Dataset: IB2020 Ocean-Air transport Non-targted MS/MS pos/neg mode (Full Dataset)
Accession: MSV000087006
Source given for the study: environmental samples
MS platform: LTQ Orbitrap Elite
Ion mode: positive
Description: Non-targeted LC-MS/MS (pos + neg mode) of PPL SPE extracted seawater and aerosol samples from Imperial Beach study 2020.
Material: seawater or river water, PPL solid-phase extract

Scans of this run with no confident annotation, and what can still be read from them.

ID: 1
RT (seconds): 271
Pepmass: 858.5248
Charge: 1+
- m/z: 133.085 | ab: 100 | assignment: C6H13O3+
- m/z: 89.059 | ab: 77 | assignment: C4H9O2+
- m/z: 177.111 | ab: 19 | assignment: C8H17O4+
- m/z: 87.043 | ab: 15 | assignment: C4H7O2+
- m/z: 101.059 | ab: 8 | assignment: C5H9O2+
- m/z: 145.085 | ab: 6 | assignment: C7H13O3+
- m/z: 131.070 | ab: 6 | assignment: C6H11O3+
END
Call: Ion formula probably C37H80NO20+.

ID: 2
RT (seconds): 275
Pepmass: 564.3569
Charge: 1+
- m/z: 87.043 | ab: 100 | assignment: C4H7O2+
- m/z: 89.059 | ab: 66 | assignment: C4H9O2+ (piece *CCOCCO)
- m/z: 133.085 | ab: 43 | assignment: C6H13O3+ (piece *CCOCCOCCO)
- m/z: 131.069 | ab: 37 | assignment: C6H11O3+
- m/z: 175.095 | ab: 20 | assignment: C8H15O4+
- m/z: 177.111 | ab: 9 | assignment: C8H17O4+ (piece *CCOCCOCCOCCO)
- m/z: 103.074 | ab: 6 | assignment: C5H11O2+
- m/z: 149.020 | ab: 6
- m/z: 524.846 | ab: 6
- m/z: 292.876 | ab: 5
- m/z: 143.005 | ab: 5
- m/z: 187.019 | ab: 5
- m/z: 534.805 | ab: 5
- m/z: 378.858 | ab: 5
- m/z: 177.034 | ab: 5
- m/z: 426.525 | ab: 5
END
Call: [M+NH4]+ of C24H50O13, probably dodecaethylene glycol, OCCOCCOCCOCCOCCOCCOCCOCCOCCOCCOCCOCCO. Class: Organooxygen compounds.
Candidates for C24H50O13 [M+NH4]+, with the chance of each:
  dodecaethylene glycol, OCCOCCOCCOCCOCCOCCOCCOCCOCCOCCOCCOCCO 0.82
  not listed 0.18

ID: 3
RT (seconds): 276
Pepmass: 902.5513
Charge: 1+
- m/z: 133.085 | ab: 100 | assignment: C6H13O3+
- m/z: 89.059 | ab: 74 | assignment: C4H9O2+
- m/z: 177.111 | ab: 22 | assignment: C8H17O4+
- m/z: 87.043 | ab: 17 | assignment: C4H7O2+
- m/z: 101.059 | ab: 9 | assignment: C5H9O2+
- m/z: 131.070 | ab: 7 | assignment: C6H11O3+
END
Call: Ion formula probably C39H84NO21+.

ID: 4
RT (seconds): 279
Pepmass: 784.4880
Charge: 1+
- m/z: 89.059 | ab: 100 | assignment: C4H9O2+ (piece *CCOCCO)
- m/z: 133.085 | ab: 96 | assignment: C6H13O3+ (piece *CCOCCOCCO)
- m/z: 177.111 | ab: 19 | assignment: C8H17O4+ (piece *CCOCCOCCOCCO)
- m/z: 87.043 | ab: 17 | assignment: C4H7O2+
- m/z: 107.069 | ab: 6 | assignment: C4H11O3+ (piece *OCCOCCO)
- m/z: 131.069 | ab: 6 | assignment: C6H11O3+
END
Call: [M+NH4]+ of C34H70O18, probably HO-PEG17-OH, OCCOCCOCCOCCOCCOCCOCCOCCOCCOCCOCCOCCOCCOCCOCCOCCOCCO. Class: Organooxygen compounds.
Candidates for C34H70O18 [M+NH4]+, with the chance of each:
  HO-PEG17-OH, OCCOCCOCCOCCOCCOCCOCCOCCOCCOCCOCCOCCOCCOCCOCCOCCOCCO 0.87
  not listed 0.13

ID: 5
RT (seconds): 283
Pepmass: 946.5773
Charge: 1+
- m/z: 133.085 | ab: 100 | assignment: C6H13O3+
- m/z: 89.059 | ab: 92 | assignment: C4H9O2+
- m/z: 177.111 | ab: 21 | assignment: C8H17O4+
- m/z: 87.043 | ab: 19 | assignment: C4H7O2+
- m/z: 101.059 | ab: 9 | assignment: C5H9O2+
- m/z: 131.069 | ab: 8 | assignment: C6H11O3+
- m/z: 145.085 | ab: 7 | assignment: C7H13O3+
- m/z: 175.095 | ab: 4 | assignment: C8H15O4+
END
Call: C41H88NO22+; most likely C41H84O22 as [M+NH4]+. No structure assigned.

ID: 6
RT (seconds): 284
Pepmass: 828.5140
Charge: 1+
- m/z: 89.059 | ab: 100 | assignment: C4H9O2+
- m/z: 133.085 | ab: 95 | assignment: C6H13O3+
- m/z: 87.043 | ab: 21 | assignment: C4H7O2+
- m/z: 177.110 | ab: 17 | assignment: C8H17O4+
- m/z: 468.164 | ab: 8
- m/z: 127.119 | ab: 7
- m/z: 131.069 | ab: 5 | assignment: C6H11O3+
- m/z: 521.072 | ab: 5
- m/z: 104.041 | ab: 5
- m/z: 350.819 | ab: 5
- m/z: 150.851 | ab: 5
- m/z: 191.875 | ab: 5
- m/z: 196.019 | ab: 5
- m/z: 798.123 | ab: 5
- m/z: 303.825 | ab: 5
- m/z: 451.867 | ab: 5
- m/z: 690.897 | ab: 5
- m/z: 160.103 | ab: 5
- m/z: 427.328 | ab: 5
- m/z: 141.036 | ab: 4
- m/z: 144.837 | ab: 4
- m/z: 448.486 | ab: 4 | assignment: C31H62N+
END
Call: [M+NH4]+ of C36H74O19; best candidate, uncertain: OCCOCCOCCOCCOCCOCCOCCOCCOCCOCCOCCOCCOCCOCCOCCOCCOCCOCCO. Class: Organooxygen compounds.
Candidates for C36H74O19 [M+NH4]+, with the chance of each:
  OCCOCCOCCOCCOCCOCCOCCOCCOCCOCCOCCOCCOCCOCCOCCOCCOCCOCCO 0.67
  not listed 0.33

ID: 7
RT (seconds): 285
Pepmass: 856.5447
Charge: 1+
- m/z: 89.059 | ab: 100 | assignment: C4H9O2+
- m/z: 133.085 | ab: 93 | assignment: C6H13O3+
- m/z: 87.043 | ab: 22 | assignment: C4H7O2+
- m/z: 177.111 | ab: 17 | assignment: C8H17O4+
- m/z: 131.070 | ab: 9 | assignment: C6H11O3+
END
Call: Ion formula probably C38H82NO19+. Class: Organooxygen compounds.
Candidates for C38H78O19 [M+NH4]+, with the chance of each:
  CCC(CO)(COCCOCCOCCOCCOCCOCCOCCOCCO)COCCOCCOCCOCCOCCOCCOCCOCCO (in silico) 0.08
  OCCOCCOCCOCCOCCOCCOCCOCCOCCCCOCCOCCOCCOCCOCCOCCOCCOCCOCCO 0.04
  not listed 0.88

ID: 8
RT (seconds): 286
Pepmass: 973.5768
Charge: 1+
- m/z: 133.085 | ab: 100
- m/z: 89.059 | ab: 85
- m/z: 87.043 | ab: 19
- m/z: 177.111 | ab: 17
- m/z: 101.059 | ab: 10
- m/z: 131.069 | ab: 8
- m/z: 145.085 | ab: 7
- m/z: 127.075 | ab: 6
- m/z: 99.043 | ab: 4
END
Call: Small ions: 145.085 C7H13O3+, 133.085 C6H13O3+, 131.069 C6H11O3+, 127.075 C7H11O2+, 101.059 C5H9O2+, 89.059 C4H9O2+, 87.043 C4H7O2+. Often a marker: 133.085 (polyethylene glycol unit), 89.059 (polyethylene glycol unit); isomers are possible. Formula: undetermined. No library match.

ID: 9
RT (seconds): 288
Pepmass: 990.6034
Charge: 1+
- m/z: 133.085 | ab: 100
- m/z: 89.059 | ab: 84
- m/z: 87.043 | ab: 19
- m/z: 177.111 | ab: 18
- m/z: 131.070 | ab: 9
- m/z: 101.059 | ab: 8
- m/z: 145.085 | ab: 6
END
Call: Small ions: 145.085 C7H13O3+, 133.085 C6H13O3+, 131.070 C6H11O3+, 101.059 C5H9O2+, 89.059 C4H9O2+, 87.043 C4H7O2+. Often a marker: 133.085 (polyethylene glycol unit), 89.059 (polyethylene glycol unit); isomers are possible. Formula: undetermined. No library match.

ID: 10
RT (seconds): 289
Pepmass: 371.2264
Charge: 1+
- m/z: 89.059 | ab: 100 | assignment: C4H9O2+
- m/z: 133.085 | ab: 85 | assignment: C6H13O3+
- m/z: 177.111 | ab: 14 | assignment: C8H17O4+
- m/z: 107.070 | ab: 6 | assignment: C4H11O3+
- m/z: 134.088 | ab: 5
- m/z: 87.043 | ab: 4 | assignment: C4H7O2+
END
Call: [M+H]+ of C16H34O9; best candidate, uncertain: Octaethylene glycol, OCCOCCOCCOCCOCCOCCOCCOCCO.
Candidates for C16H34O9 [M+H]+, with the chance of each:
  Octaethylene glycol, OCCOCCOCCOCCOCCOCCOCCOCCO 0.57
  not listed 0.43

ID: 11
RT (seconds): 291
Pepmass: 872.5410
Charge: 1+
- m/z: 89.059 | ab: 100 | assignment: C4H9O2+ (piece *CCOCCO)
- m/z: 133.085 | ab: 100 | assignment: C6H13O3+ (piece *CCOCCOCCO)
- m/z: 87.043 | ab: 25 | assignment: C4H7O2+
- m/z: 177.111 | ab: 19 | assignment: C8H17O4+ (piece *CCOCCOCCOCCO)
- m/z: 131.069 | ab: 8 | assignment: C6H11O3+
- m/z: 117.090 | ab: 5 | assignment: C6H13O2+
- m/z: 320.115 | ab: 4
END
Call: [M+NH4]+ of C38H78O20, probably OCCOCCOCCOCCOCCOCCOCCOCCOCCOCCOCCOCCOCCOCCOCCOCCOCCOCCOCCO. Class: Organooxygen compounds.
Candidates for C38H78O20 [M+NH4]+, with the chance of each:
  OCCOCCOCCOCCOCCOCCOCCOCCOCCOCCOCCOCCOCCOCCOCCOCCOCCOCCOCCO 0.72
  not listed 0.28

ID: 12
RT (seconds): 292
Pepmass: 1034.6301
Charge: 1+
- m/z: 133.085 | ab: 100 | assignment: C6H13O3+
- m/z: 89.059 | ab: 93 | assignment: C4H9O2+
- m/z: 177.111 | ab: 20 | assignment: C8H17O4+
- m/z: 87.043 | ab: 17 | assignment: C4H7O2+
- m/z: 101.059 | ab: 9 | assignment: C5H9O2+
- m/z: 131.069 | ab: 7 | assignment: C6H11O3+
- m/z: 145.084 | ab: 6 | assignment: C7H13O3+
- m/z: 895.827 | ab: 4
END
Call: C45H96NO24+; most likely C45H92O24 as [M+NH4]+. No structure assigned.
Candidates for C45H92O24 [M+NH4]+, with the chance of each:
  OCCOCCOCCOCCOCCOCCOCCOCC(COCCOCCOCCOCCOCCOCCOCCO)OCCOCCOCCOCCOCCOCCOCCO 0.50
  not listed 0.50

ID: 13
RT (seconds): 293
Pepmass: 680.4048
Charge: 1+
- m/z: 117.054 | ab: 100 | assignment: C5H9O3+
- m/z: 89.059 | ab: 34 | assignment: C4H9O2+
- m/z: 133.085 | ab: 30 | assignment: C6H13O3+
- m/z: 87.043 | ab: 14 | assignment: C4H7O2+
- m/z: 161.080 | ab: 12 | assignment: C7H13O4+
- m/z: 177.111 | ab: 6 | assignment: C8H17O4+
- m/z: 59.049 | ab: 4 | assignment: C3H7O+
END
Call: [M+NH4]+ of C29H58O16; best candidate, uncertain: COC(=O)COCCOCCOCCOCCOCCOCCOCCOCCOCCOCCOCCOCCOCCO.
Candidates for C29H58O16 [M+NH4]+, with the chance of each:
  COC(=O)COCCOCCOCCOCCOCCOCCOCCOCCOCCOCCOCCOCCOCCO 0.69
  O=C(O)CCOCCOCCOCCOCCOCCOCCOCCOCCOCCOCCOCCOCCOCCO 0.03
  not listed 0.28

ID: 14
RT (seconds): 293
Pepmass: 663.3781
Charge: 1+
- m/z: 117.054 | ab: 100 | assignment: C5H9O3+
- m/z: 89.059 | ab: 39 | assignment: C4H9O2+
- m/z: 133.085 | ab: 34 | assignment: C6H13O3+
- m/z: 87.043 | ab: 9 | assignment: C4H7O2+
- m/z: 59.049 | ab: 6 | assignment: C3H7O+
- m/z: 161.080 | ab: 6 | assignment: C7H13O4+
END
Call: Ion formula probably C29H59O16+. Another ion of the same compound would help confirm this.

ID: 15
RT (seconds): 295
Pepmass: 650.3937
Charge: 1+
- m/z: 87.043 | ab: 100 | assignment: C4H7O2+
- m/z: 89.059 | ab: 34 | assignment: C4H9O2+
- m/z: 133.085 | ab: 32 | assignment: C6H13O3+
- m/z: 131.069 | ab: 9 | assignment: C6H11O3+
- m/z: 177.111 | ab: 7 | assignment: C8H17O4+
END
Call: [M+NH4]+ of C28H56O15, probably CC(=O)OCCOCCOCCOCCOCCOCCOCCOCCOCCOCCOCCOCCOCCO. Class: Carboxylic acids and derivatives.
Candidates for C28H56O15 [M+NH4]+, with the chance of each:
  CC(=O)OCCOCCOCCOCCOCCOCCOCCOCCOCCOCCOCCOCCOCCO 0.75
  not listed 0.25

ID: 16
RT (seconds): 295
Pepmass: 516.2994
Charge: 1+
- m/z: 117.054 | ab: 100 | assignment: C5H9O3+
- m/z: 161.080 | ab: 12 | assignment: C7H13O4+
- m/z: 118.057 | ab: 8
- m/z: 101.059 | ab: 4 | assignment: C5H9O2+
END
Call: C22H46NO12+; most likely C22H42O12 as [M+NH4]+. No structure assigned. Class: Carboxylic acids and derivatives.
Candidates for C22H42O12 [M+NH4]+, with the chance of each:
  CCOC(=O)CCOCCOCCOCCOCCOCCOCCOCCOCC(=O)OC 0.46
  not listed 0.54

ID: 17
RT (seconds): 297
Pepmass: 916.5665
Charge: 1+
- m/z: 133.085 | ab: 100 | assignment: C6H13O3+ (piece *CCOCCOCCO)
- m/z: 89.059 | ab: 99 | assignment: C4H9O2+ (piece *CCOCCO)
- m/z: 87.043 | ab: 31 | assignment: C4H7O2+
- m/z: 177.112 | ab: 19 | assignment: C8H17O4+ (piece *CCOCCOCCOCCO)
- m/z: 62.940 | ab: 6
- m/z: 62.090 | ab: 5
END
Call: [M+NH4]+ of C40H82O21, probably OCCOCCOCCOCCOCCOCCOCCOCCOCCOCCOCCOCCOCCOCCOCCOCCOCCOCCOCCOCCO. Class: Organooxygen compounds.
Candidates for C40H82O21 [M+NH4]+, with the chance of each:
  OCCOCCOCCOCCOCCOCCOCCOCCOCCOCCOCCOCCOCCOCCOCCOCCOCCOCCOCCOCCO 0.76
  not listed 0.24

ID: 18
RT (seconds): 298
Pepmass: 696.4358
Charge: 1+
- m/z: 87.043 | ab: 100 | assignment: C4H7O2+
- m/z: 89.059 | ab: 77 | assignment: C4H9O2+
- m/z: 133.085 | ab: 59 | assignment: C6H13O3+
- m/z: 131.069 | ab: 28 | assignment: C6H11O3+
- m/z: 113.059 | ab: 15 | assignment: C6H9O2+
- m/z: 175.095 | ab: 11 | assignment: C8H15O4+
- m/z: 177.111 | ab: 11 | assignment: C8H17O4+
- m/z: 103.075 | ab: 8 | assignment: C5H11O2+
- m/z: 59.049 | ab: 5 | assignment: C3H7O+
- m/z: 157.085 | ab: 5 | assignment: C8H13O3+
- m/z: 117.054 | ab: 4 | assignment: C5H9O3+
- m/z: 147.101 | ab: 4 | assignment: C7H15O3+
- m/z: 117.091 | ab: 4 | assignment: C6H13O2+
END
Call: [M+NH4]+ of C30H62O16; best candidate, uncertain: HO-PEG15-OH, OCCOCCOCCOCCOCCOCCOCCOCCOCCOCCOCCOCCOCCOCCOCCO.
Candidates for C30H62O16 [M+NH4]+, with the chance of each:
  HO-PEG15-OH, OCCOCCOCCOCCOCCOCCOCCOCCOCCOCCOCCOCCOCCOCCOCCO 0.53
  COC(COCCOCCOCCOCCOCCOCCOCCOCCOCCOCCOCCOCCOCCO)OC (in silico) 0.03
  not listed 0.44

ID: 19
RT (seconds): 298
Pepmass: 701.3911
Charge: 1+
- m/z: 701.388 | ab: 100 | assignment: C30H62NaO16+ precursor
- m/z: 133.085 | ab: 3 | assignment: C6H13O3+ (piece *CCOCCOCCO)
- m/z: 89.059 | ab: 2 | assignment: C4H9O2+ (piece *CCOCCO)
- m/z: 393.205 | ab: 1
- m/z: 437.230 | ab: 1
- m/z: 87.043 | ab: 1 | assignment: C4H7O2+
- m/z: 349.179 | ab: 1
- m/z: 394.210 | ab: 1
END
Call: [M+Na]+ of C30H62O16, probably HO-PEG15-OH, OCCOCCOCCOCCOCCOCCOCCOCCOCCOCCOCCOCCOCCOCCOCCO.
Candidates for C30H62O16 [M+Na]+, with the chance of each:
  HO-PEG15-OH, OCCOCCOCCOCCOCCOCCOCCOCCOCCOCCOCCOCCOCCOCCOCCO 0.84
  not listed 0.16

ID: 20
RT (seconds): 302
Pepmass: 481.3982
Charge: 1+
- m/z: 481.397 | ab: 100 | assignment: C28H53N2O4+ precursor
- m/z: 140.143 | ab: 66 | assignment: C9H18N+
- m/z: 342.262 | ab: 15 | assignment: C19H36NO4+
- m/z: 58.065 | ab: 11 | assignment: C3H8N+
- m/z: 141.146 | ab: 8
- m/z: 123.116 | ab: 5 | assignment: C9H15+
- m/z: 343.265 | ab: 4
END
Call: C28H53N2O4+; most likely C28H52N2O4 as [M+H]+. No structure assigned. Class: Fatty Acyls.
Candidates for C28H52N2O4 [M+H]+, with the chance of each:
  Bis(2,2,6,6-tetramethyl-4-piperidyl)sebacate, CC1(C)CC(OC(=O)CCCCCCCCC(=O)OC2CC(C)(C)NC(C)(C)C2)CC(C)(C)N1 0.30
  CCCCCCCC(C(=O)OC1CC(C)(C)NC(C)(C)C1)C(=O)OC1CC(C)(C)NC(C)(C)C1 0.04
  not listed 0.66

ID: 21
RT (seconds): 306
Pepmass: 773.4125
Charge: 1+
- m/z: 773.410 | ab: 100 | assignment: C33H66NaO18+ precursor
- m/z: 437.234 | ab: 1
- m/z: 393.207 | ab: 1 | assignment: C16H34NaO9+
END
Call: C33H66NaO18+; most likely C33H66O18 as [M+Na]+. No structure assigned. Class: Carboxylic acids and derivatives. This scan alone may not settle the call.
Candidates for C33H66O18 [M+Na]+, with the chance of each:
  COC(=O)COCCOCCOCCOCCOCCOCCOCCOCCOCCOCCOCCOCCOCCOCCOCCO 0.17
  O=C(O)CCOCCOCCOCCOCCOCCOCCOCCOCCOCCOCCOCCOCCOCCOCCOCCO 0.13
  not listed 0.70

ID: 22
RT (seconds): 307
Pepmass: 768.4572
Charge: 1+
- m/z: 117.054 | ab: 100 | assignment: C5H9O3+
- m/z: 89.059 | ab: 74 | assignment: C4H9O2+
- m/z: 87.043 | ab: 54 | assignment: C4H7O2+
- m/z: 133.085 | ab: 54 | assignment: C6H13O3+
- m/z: 113.059 | ab: 19 | assignment: C6H9O2+
- m/z: 177.112 | ab: 10 | assignment: C8H17O4+
- m/z: 131.070 | ab: 9 | assignment: C6H11O3+
- m/z: 161.080 | ab: 7 | assignment: C7H13O4+
- m/z: 537.237 | ab: 5
END
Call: [M+NH4]+ of C33H66O18; best candidate, uncertain: COC(=O)COCCOCCOCCOCCOCCOCCOCCOCCOCCOCCOCCOCCOCCOCCOCCO.
Candidates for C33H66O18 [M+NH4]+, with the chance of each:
  COC(=O)COCCOCCOCCOCCOCCOCCOCCOCCOCCOCCOCCOCCOCCOCCOCCO 0.51
  O=C(O)CCOCCOCCOCCOCCOCCOCCOCCOCCOCCOCCOCCOCCOCCOCCOCCO 0.09
  not listed 0.40
